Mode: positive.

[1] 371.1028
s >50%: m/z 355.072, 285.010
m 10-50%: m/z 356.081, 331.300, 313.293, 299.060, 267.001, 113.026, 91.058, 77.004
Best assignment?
Best ion formula, uncertain: C20H20O5P+. May be an in-source fragment. Some main peaks are unassigned, so the spectrum may be mixed. Retention time: 10.7 min.

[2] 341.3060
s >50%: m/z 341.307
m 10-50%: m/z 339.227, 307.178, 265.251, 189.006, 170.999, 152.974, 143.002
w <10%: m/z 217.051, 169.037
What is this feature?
Best ion formula, uncertain: C21H41O3+. This scan alone may not settle the call. Retention time: 10.7 min.

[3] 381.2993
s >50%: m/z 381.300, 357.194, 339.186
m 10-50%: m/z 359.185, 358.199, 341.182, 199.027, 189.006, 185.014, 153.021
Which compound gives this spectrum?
Best ion formula, uncertain: C21H42NaO4+. This ion alone may not settle the call. Some main peaks are unassigned, so the spectrum may be mixed. Retention time: 10.7 min.

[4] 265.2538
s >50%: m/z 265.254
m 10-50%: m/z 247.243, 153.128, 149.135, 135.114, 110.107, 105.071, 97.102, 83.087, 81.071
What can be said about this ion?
Best ion formula, uncertain: C18H33O+. Retention time: 10.7 min.

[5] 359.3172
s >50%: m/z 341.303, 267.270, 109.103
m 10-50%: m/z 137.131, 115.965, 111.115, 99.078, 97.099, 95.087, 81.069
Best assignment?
Composition C21H43O4+; not identified further. Retention time: 10.7 min.

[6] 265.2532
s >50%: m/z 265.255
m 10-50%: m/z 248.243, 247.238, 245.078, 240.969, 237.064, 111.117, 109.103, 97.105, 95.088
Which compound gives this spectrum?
Best ion formula, uncertain: C18H33O+. Some main peaks are unassigned, so the spectrum may be mixed. Retention time: 10.7 min.

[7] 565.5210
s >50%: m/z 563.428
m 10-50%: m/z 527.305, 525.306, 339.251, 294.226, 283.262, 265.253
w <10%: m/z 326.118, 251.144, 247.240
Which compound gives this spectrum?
Composition C36H69O4+; not identified further. This scan alone may not settle the call. Retention time: 10.8 min.

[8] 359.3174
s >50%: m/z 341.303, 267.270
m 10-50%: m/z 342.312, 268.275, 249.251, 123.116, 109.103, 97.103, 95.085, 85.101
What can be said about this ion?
Composition C21H43O4+; not identified further. This scan alone may not settle the call. Retention time: 10.8 min.

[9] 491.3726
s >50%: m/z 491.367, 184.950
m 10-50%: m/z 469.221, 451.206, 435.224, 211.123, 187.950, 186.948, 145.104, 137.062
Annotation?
No formula scored well. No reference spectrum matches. Retention time: 10.8 min.

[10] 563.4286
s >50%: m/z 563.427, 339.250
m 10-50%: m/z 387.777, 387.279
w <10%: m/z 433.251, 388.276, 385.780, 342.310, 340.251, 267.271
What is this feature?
Best ion formula, uncertain: C32H60NaO6+. This scan alone may not settle the call. Retention time: 10.8 min.

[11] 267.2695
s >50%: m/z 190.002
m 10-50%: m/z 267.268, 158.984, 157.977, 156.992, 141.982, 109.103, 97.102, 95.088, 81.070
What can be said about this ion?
Best ion formula, uncertain: C18H35O+. This scan alone may not settle the call. Some main peaks are unassigned, so the spectrum may be mixed. Retention time: 10.8 min.

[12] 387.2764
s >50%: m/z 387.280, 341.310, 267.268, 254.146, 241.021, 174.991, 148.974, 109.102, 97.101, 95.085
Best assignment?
By mass alone: 109.102 C8H13+, 97.101 C7H13+. No formula scored well. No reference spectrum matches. Retention time: 10.8 min.

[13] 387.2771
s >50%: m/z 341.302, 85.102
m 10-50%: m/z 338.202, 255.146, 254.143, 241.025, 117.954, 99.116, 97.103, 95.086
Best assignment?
By mass alone: 95.086 C7H11+, 85.102 C6H13+. No formula scored well. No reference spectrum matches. Retention time: 10.8 min.

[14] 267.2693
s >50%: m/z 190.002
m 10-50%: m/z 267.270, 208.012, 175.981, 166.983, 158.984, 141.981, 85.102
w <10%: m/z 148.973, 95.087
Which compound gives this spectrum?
Best ion formula, uncertain: C18H35O+. This scan alone may not settle the call. Some main peaks are unassigned, so the spectrum may be mixed. Retention time: 10.8 min.

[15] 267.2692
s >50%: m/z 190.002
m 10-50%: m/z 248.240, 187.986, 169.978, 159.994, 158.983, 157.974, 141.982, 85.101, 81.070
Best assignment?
Best ion formula, uncertain: C18H35O+. This scan alone may not settle the call. Some main peaks are unassigned, so the spectrum may be mixed. Retention time: 10.9 min.

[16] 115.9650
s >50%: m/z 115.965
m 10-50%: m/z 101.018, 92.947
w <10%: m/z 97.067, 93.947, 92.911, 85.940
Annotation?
Reads as inorganic or metal-containing ion. Retention time: 10.9 min.

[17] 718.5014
s >50%: m/z 184.073 [C9H12O4+•]
m 10-50%: m/z 718.501 [C38H73NO9P+ (precursor)]
w <10%: m/z 381.293, 341.323, 310.306, 185.078, 125.000 [C2H6O4P+], 86.098
Best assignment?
Best ion formula, uncertain: C38H73NO9P+. Likely class: Glycerophospholipids. Retention time: 10.9 min.

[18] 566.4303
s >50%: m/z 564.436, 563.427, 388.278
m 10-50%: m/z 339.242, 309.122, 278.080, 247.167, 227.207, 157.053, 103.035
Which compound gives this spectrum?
No formula scored well. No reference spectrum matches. Retention time: 10.9 min.

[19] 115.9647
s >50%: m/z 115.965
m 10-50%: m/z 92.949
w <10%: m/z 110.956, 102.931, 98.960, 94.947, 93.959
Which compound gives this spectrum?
Reads as inorganic or metal-containing ion. Retention time: 10.9 min.

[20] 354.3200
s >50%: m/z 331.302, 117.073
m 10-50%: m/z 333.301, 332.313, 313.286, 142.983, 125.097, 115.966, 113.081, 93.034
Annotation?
By mass alone: 125.097 C8H13O+, 93.034 C6H5O+. No formula scored well. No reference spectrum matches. Retention time: 10.9 min.

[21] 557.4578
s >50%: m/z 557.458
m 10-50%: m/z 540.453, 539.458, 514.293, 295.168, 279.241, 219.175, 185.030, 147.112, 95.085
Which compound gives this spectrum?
Best ion formula, uncertain: C36H61O4+. This scan alone may not settle the call. Retention time: 10.9 min.

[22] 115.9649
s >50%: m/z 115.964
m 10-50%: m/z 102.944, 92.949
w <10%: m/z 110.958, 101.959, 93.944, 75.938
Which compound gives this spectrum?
Reads as inorganic or metal-containing ion. Retention time: 10.9 min.

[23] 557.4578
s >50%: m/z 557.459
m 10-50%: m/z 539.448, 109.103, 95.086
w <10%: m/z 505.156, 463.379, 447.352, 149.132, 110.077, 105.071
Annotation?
Best ion formula, uncertain: C36H61O4+. Retention time: 10.9 min.

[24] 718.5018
s >50%: m/z 184.075 [C5H15NO4P+]
m 10-50%: m/z 718.501 [C38H73NO9P+ (precursor)]
w <10%: m/z 671.190, 623.261, 482.196, 461.560, 265.099 [C14H18O3P+], 200.009, 185.076, 124.997
Which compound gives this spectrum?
Best ion formula, uncertain: C38H73NO9P+. Likely class: Glycerophospholipids. Retention time: 10.9 min.

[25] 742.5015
s >50%: m/z 742.507 [C40H73NO9P+ (precursor)], 184.074 [C5H15NO4P+]
w <10%: m/z 382.297 [C22H40NO4+], 185.073
Identity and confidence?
Likely the lipid PC 32:4;O (C40H72NO9P, [M+H]+). Retention time: 10.9 min.

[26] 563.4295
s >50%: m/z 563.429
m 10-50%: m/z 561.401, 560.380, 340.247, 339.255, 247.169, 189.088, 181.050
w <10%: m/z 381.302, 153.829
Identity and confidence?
Best ion formula, uncertain: C32H60NaO6+. This scan alone may not settle the call. Retention time: 10.9 min.

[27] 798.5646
s >50%: m/z 184.074 [C5H15NO4P+]
m 10-50%: m/z 781.560, 780.550
w <10%: m/z 798.560 [C44H81NO9P+ (precursor)], 782.591, 781.510, 778.537, 185.081 [C9H13O4+], 139.058, 124.999
What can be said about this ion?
Likely the lipid PC 36:4;O (C44H80NO9P, [M+H]+). This ion alone may not settle the call. Retention time: 11.0 min.

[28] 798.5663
s >50%: m/z 184.074 [C5H15NO4P+]
m 10-50%: m/z 781.559, 780.557 [C44H79NO8P+ (H2O lost)]
w <10%: m/z 798.558, 782.575, 778.537, 185.077, 125.001 [C2H6O4P+]
What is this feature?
Likely the lipid PC 36:4;O (C44H80NO9P, [M+H]+). This ion alone may not settle the call. Retention time: 11.0 min.

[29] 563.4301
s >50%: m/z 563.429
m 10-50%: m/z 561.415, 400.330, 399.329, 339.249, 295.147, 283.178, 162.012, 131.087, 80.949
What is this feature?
Best ion formula, uncertain: C32H60NaO6+. This scan alone may not settle the call. Retention time: 11.0 min.

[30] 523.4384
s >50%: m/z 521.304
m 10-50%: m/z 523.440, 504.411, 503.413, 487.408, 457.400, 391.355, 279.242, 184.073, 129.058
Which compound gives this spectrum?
Best ion formula, uncertain: C32H59O5+. This scan alone may not settle the call. Some main peaks are unassigned, so the spectrum may be mixed. Retention time: 11.0 min.

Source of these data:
Sample origin: Homo sapiens
Mass spectrometer: maXis 4G
Preparation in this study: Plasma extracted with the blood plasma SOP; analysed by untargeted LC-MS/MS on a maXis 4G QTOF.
Material: blood plasma
Clinical group: healthy
Project: Nobel twin study blood plasma
Keywords: blood, serum, twins, NAFLD, Cirrhosis
